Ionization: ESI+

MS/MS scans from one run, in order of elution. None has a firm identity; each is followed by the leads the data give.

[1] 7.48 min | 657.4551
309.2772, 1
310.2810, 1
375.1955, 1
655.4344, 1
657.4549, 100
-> Ion formula C34H66NaO10+; adduct and structure open. A better scan would help confirm this.

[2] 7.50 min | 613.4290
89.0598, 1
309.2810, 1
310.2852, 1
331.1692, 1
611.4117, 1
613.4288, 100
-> C32H62NaO9+; most likely C32H62O9 as [M+Na]+. No structure assigned.

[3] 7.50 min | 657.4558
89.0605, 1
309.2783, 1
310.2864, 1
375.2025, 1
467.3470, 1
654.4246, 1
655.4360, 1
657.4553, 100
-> Tentatively CCCCCCCCC=CCCCCCCCC(=O)OCCOCCOCCOCCOCCOCCOCCOCCO or a related isomer (C34H66O10, [M+Na]+).
Possible structures for C34H66O10 [M+Na]+ (probability): 0.56 CCCCCCCCC=CCCCCCCCC(=O)OCCOCCOCCOCCOCCOCCOCCOCCO | 0.44 something else
Peaks: 309.2783: C20H37O2+ | 375.2025: C18H31O8+ | 657.4553: C34H66NaO10+ precursor

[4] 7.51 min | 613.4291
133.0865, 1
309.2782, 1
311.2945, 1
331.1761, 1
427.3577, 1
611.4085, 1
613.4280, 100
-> Best ion formula, uncertain: C32H62NaO9+. A better scan would help confirm this.
Peaks: 309.2782: C20H37O2+ | 311.2945: C20H39O2+ | 331.1761: C16H27O7+ | 427.3577: C29H47O2+ | 613.4280: C32H62NaO9+ precursor

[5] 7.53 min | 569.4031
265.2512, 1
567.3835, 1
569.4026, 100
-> C30H58NaO8+; most likely C30H58O8 as [M+Na]+. No structure assigned. A better scan would help confirm this.
Possible structures for C30H58O8 [M+Na]+ (probability): 0.35 CCCCCCCCC=CCCCCCCCC(=O)OCCOCCOCCOCCOCCOCCO | 0.65 something else
Peaks: 265.2512: C16H34NaO+ | 569.4026: C30H58NaO8+ precursor

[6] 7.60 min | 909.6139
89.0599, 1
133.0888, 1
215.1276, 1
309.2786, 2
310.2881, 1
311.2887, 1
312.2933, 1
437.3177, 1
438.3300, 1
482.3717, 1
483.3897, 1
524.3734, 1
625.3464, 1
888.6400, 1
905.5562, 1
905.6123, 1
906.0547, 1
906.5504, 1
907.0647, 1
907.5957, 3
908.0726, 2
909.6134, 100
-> Fragments with one fitting formula: 89.0599 C4H9O2+. Possible markers: 89.0599 (polyethylene glycol unit). No formula scored well. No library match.

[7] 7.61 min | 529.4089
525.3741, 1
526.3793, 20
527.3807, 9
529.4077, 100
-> Best ion formula, uncertain: C28H58NaO7+. Another ion of the same compound would help confirm this.

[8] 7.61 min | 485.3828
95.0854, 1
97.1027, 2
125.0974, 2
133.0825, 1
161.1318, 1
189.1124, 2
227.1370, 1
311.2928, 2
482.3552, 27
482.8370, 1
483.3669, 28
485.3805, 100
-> Best ion formula, uncertain: C26H54NaO6+. A better scan would help confirm this.
